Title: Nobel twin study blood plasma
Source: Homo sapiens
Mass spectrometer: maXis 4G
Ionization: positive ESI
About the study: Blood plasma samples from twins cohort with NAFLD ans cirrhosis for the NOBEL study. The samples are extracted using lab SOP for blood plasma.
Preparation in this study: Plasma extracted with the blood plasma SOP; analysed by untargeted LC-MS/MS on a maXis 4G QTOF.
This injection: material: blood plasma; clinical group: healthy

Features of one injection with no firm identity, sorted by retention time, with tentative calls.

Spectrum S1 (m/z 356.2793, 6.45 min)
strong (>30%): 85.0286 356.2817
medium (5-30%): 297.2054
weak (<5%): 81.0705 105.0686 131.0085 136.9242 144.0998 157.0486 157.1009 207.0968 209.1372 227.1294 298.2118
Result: Precursor loses C3H9N to 297.2054. Fragments with one fitting formula: 85.0286 C4H5O2+. Tentative formulas, best first: C20H38NO4+ (score 0.45, explains 38%). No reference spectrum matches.

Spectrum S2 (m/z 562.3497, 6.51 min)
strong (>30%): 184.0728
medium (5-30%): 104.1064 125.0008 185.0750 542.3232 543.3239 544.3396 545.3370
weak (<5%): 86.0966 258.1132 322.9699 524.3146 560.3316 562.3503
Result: Tentative composition C26H54NNaO8P+. Another ion of the same compound would help confirm this. (p = 0.78).
Annotated peaks: m/z 104.1064 C5H14NO+; m/z 562.3503 C26H54NNaO8P+ precursor

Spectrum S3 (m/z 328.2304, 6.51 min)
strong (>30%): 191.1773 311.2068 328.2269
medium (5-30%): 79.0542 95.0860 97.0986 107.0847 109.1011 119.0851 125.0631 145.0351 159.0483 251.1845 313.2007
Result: Tentative composition C18H34NO2S+. This scan alone may not settle the call.

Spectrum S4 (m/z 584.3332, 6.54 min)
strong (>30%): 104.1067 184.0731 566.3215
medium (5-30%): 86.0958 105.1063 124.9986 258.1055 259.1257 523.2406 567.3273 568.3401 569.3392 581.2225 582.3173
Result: Ion C30H51NO8P+, likely [M+H]+ of C30H50NO8P; structure open. Class: Glycerophospholipids. (p = 0.91).
Annotated peaks: m/z 86.0958 C5H12N+; m/z 104.1067 C5H14NO+; m/z 184.0731 C5H15NO4P+

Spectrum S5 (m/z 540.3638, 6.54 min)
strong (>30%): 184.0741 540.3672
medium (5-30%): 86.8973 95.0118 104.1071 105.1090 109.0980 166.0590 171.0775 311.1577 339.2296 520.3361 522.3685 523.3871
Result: Ion formula C26H55NO8P+; adduct and structure open. This scan alone may not settle the call. (p = 0.95).
Annotated peaks: m/z 95.0118 C5H3O2+; m/z 104.1071 C5H14NO+; m/z 171.0775 C5H16O4P+; m/z 184.0741 C5H15NO4P+; m/z 339.2296 C16H36O5P+; m/z 540.3672 C26H55NO8P+ precursor

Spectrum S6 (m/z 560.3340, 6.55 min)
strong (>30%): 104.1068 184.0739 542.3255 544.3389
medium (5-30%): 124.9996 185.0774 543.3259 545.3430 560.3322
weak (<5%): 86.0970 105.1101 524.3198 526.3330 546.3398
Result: Likely the lipid LPC 20:4;O (C28H50NO8P, [M+H]+). (p = 0.81).
Annotated peaks: m/z 104.1068 C5H14NO+; m/z 124.9996 C2H6O4P+; m/z 184.0739 C5H15NO4P+; m/z 542.3255 C28H49NO7P+ (H2O lost); m/z 560.3322 C28H51NO8P+ precursor

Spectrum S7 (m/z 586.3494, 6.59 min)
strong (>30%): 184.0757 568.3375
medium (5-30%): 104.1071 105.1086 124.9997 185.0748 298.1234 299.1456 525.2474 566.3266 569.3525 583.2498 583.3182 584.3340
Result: Ion C30H53NO8P+, likely [M+H]+ of C30H52NO8P; structure open. (p = 0.85).
Annotated peaks: m/z 104.1071 C5H14NO+; m/z 124.9997 C2H6O4P+; m/z 184.0757 C12H10NO+; m/z 298.1234 C21H16NO+

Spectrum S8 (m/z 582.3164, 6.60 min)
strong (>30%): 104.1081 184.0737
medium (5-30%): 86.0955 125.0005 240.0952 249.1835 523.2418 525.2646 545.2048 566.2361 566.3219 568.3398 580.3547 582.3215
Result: Tentative composition C28H50NNaO8P+. Class: Glycerophospholipids. (p = 0.78).
Annotated peaks: m/z 86.0955 C5H12N+; m/z 249.1835 C14H26NaO2+; m/z 523.2418 C25H41NaO8P+ (C3H9N lost); m/z 582.3215 C28H50NNaO8P+ precursor

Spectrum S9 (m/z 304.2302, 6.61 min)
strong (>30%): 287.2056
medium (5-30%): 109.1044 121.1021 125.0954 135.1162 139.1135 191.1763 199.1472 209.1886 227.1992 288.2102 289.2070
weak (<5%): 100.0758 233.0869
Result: Tentative composition C16H34NO2S+. This scan alone may not settle the call.

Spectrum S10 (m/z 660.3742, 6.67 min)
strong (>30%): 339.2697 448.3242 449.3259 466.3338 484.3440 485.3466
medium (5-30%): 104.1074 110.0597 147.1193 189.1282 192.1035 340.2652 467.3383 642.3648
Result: Ion C36H54NO10+, likely [M+H]+ of C36H53NO10; structure open.

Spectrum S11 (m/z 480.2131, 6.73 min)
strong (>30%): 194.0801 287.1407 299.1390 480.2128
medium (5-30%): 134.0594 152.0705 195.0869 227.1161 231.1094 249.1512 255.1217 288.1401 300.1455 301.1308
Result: Ion C26H30N3O6+, likely [M+H]+ of C26H29N3O6; structure open. (p = 0.89).
Annotated peaks: m/z 134.0594 C8H8NO+; m/z 152.0705 C8H10NO2+; m/z 195.0869 C7H15O6+; m/z 227.1161 C11H17NO4+•; m/z 287.1407 C19H17N3+•; m/z 299.1390 C17H19N2O3+ (C9H11NO3 lost); m/z 480.2128 C26H30N3O6+ precursor
Candidates for C26H29N3O6 [M+H]+, with the chance of each: C=CC1=C(C)C(=Cc2[nH]c(Cc3[nH]c(C=O)c(C)c3CCC(=O)O)c(CCC(=O)O)c2C)NC1=O, p=0.11; C=CC1=C(C)C(=O)NC1=Cc1[nH]c(Cc2[nH]c(C=O)c(C)c2CCC(=O)O)c(CCC(=O)O)c1C, p=0.11; not listed, p=0.78

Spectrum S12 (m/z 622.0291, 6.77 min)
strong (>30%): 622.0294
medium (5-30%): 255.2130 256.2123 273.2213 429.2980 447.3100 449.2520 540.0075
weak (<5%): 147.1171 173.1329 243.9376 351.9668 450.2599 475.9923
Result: Fragments with one fitting formula: 173.1329 C13H17+, 147.1171 C11H15+. No formula scored well. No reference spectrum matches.

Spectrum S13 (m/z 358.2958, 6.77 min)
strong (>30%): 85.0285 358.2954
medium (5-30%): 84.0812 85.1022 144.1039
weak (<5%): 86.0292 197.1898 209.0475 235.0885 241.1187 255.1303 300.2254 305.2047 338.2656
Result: Tentative composition C20H40NO4+. Class: Fatty Acyls. (p = 0.74).
Annotated peaks: m/z 84.0812 C5H10N+; m/z 85.0285 C4H5O2+; m/z 85.1022 C6H13+; m/z 197.1898 C13H25O+ (C7H15NO3 lost); m/z 358.2954 C20H40NO4+ precursor

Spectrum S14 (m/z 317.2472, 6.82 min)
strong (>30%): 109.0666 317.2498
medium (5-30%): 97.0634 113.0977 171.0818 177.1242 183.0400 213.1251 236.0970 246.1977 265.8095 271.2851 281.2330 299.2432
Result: No formula scored well. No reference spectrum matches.

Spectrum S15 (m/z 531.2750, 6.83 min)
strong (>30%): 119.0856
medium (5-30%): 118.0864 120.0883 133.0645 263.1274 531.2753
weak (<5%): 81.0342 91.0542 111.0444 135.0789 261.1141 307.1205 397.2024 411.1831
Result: Fragments with one fitting formula: 119.0856 C9H11+, 118.0864 C5H12NO2+. No formula scored well. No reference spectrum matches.

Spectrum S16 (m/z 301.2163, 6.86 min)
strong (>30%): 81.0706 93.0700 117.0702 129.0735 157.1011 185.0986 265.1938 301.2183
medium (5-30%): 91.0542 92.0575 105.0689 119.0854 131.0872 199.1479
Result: Fragments with one fitting formula: 157.1011 C12H13+, 119.0854 C9H11+, 117.0702 C9H9+, 93.0700 C7H9+, 91.0542 C7H7+. No formula scored well. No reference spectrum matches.

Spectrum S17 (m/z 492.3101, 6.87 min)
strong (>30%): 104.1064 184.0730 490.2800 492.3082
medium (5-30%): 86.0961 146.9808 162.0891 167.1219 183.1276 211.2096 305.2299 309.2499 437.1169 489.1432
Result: Ion C24H47NO7P+, likely [M+H]+ of C24H46NO7P; structure open. Class: Glycerophospholipids. This scan alone may not settle the call. (p = 0.72).
Annotated peaks: m/z 86.0961 C5H12N+; m/z 104.1064 C5H14NO+; m/z 184.0730 C5H15NO4P+; m/z 492.3082 C24H47NO7P+ precursor

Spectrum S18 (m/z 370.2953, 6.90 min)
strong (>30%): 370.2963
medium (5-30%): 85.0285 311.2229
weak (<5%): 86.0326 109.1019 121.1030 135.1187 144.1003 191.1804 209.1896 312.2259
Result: A weak lead: CAR 14:1, C21H40NO4, [M]+. (p = 0.58).
Annotated peaks: m/z 85.0285 C4H5O2+; m/z 191.1804 C14H23+ (C7H17NO4 lost); m/z 209.1896 C14H25O+ (C7H15NO3 lost); m/z 311.2229 C18H31O4+ (C3H9N lost); m/z 370.2963 C21H40NO4+ precursor

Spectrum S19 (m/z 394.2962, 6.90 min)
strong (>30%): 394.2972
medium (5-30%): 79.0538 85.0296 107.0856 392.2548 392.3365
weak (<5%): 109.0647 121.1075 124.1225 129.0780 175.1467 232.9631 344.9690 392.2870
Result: Tentative composition C23H40NO4+. This scan alone may not settle the call.

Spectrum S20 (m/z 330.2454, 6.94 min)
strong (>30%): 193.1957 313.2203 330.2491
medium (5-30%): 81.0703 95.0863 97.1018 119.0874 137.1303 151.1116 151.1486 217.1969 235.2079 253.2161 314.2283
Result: Tentative composition C18H36NO2S+. This scan alone may not settle the call. (p = 0.86).
Annotated peaks: m/z 81.0703 C6H9+; m/z 95.0863 C7H11+; m/z 97.1018 C7H13+; m/z 151.1116 C10H15O+ (C8H21NOS lost); m/z 151.1486 C11H19+ (C7H17NO2S lost); m/z 193.1957 C14H25+ (C4H11NO2S lost); m/z 253.2161 C16H29O2+ (C2H7NS lost); m/z 313.2203 C18H33O2S+ (NH3 lost); m/z 330.2491 C18H36NO2S+ precursor

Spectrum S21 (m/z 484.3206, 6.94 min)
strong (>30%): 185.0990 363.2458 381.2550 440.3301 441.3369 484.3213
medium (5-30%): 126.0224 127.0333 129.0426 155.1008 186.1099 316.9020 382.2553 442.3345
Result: Precursor loses CO2 to 440.3301. No formula scored well. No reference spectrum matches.

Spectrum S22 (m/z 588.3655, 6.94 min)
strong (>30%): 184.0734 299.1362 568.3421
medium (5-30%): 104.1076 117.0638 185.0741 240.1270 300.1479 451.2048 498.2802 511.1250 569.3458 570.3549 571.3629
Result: Likely the lipid PC 22:3 (C30H54NO8P, [M+H]+). (p = 0.74).
Annotated peaks: m/z 104.1076 C5H14NO+; m/z 184.0734 C5H15NO4P+; m/z 300.1479 C15H25O4P+•; m/z 570.3549 C30H53NO7P+ (H2O lost); m/z 571.3629 C30H54NO7P+•

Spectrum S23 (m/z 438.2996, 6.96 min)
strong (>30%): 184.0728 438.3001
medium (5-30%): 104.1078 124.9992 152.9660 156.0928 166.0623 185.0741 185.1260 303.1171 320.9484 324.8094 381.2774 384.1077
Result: Tentative composition C21H45NO6P+. This scan alone may not settle the call. (p = 0.77).
Annotated peaks: m/z 104.1078 C5H14NO+; m/z 124.9992 C2H6O4P+; m/z 166.0623 C5H13NO3P+; m/z 184.0728 C5H15NO4P+; m/z 381.2774 C19H42O5P+ (C2H3NO lost); m/z 438.3001 C21H45NO6P+ precursor

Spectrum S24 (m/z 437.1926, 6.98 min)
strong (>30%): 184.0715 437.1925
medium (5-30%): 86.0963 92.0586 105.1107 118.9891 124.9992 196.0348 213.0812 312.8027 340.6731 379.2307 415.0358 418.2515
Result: Fragments with one fitting formula: 86.0963 C5H12N+. No formula scored well. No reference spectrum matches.

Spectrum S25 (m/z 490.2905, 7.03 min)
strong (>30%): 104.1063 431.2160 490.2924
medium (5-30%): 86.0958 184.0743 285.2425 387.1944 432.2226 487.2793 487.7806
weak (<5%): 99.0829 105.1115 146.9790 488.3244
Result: A weak lead: LPC 14:0, C22H46NO7P, [M+Na]+. (p = 0.53).
Annotated peaks: m/z 86.0958 C5H12N+; m/z 104.1063 C5H14NO+; m/z 184.0743 C5H15NO4P+; m/z 285.2425 C17H33O3+; m/z 431.2160 C19H37NaO7P+ (C3H9N lost); m/z 490.2924 C22H46NNaO7P+ precursor

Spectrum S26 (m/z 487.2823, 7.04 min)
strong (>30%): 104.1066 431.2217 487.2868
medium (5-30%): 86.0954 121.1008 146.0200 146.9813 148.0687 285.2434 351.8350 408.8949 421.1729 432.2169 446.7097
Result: Fragments with one fitting formula: 121.1008 C9H13+, 104.1066 C5H14NO+. No formula scored well. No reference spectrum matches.

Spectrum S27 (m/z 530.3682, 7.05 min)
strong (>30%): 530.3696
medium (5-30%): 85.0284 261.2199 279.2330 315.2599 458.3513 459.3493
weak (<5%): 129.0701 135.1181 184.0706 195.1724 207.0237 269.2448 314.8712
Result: Fragments with one fitting formula: 129.0701 C10H9+, 85.0284 C4H5O2+. No formula scored well. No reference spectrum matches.

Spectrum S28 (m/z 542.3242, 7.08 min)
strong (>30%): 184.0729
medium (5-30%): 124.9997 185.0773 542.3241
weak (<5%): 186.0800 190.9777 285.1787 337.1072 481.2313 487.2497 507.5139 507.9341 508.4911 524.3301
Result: A weak lead: LPC 20:5, C28H48NO7P, [M+H]+. This scan alone may not settle the call. (p = 0.54).
Annotated peaks: m/z 124.9997 C2H6O4P+; m/z 184.0729 C5H15NO4P+; m/z 542.3241 C28H49NO7P+ precursor

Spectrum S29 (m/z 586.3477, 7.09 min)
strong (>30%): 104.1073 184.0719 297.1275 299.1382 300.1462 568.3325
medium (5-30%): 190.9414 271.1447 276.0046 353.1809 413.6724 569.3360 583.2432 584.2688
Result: Ion formula C30H53NO8P+; adduct and structure open. This scan alone may not settle the call.
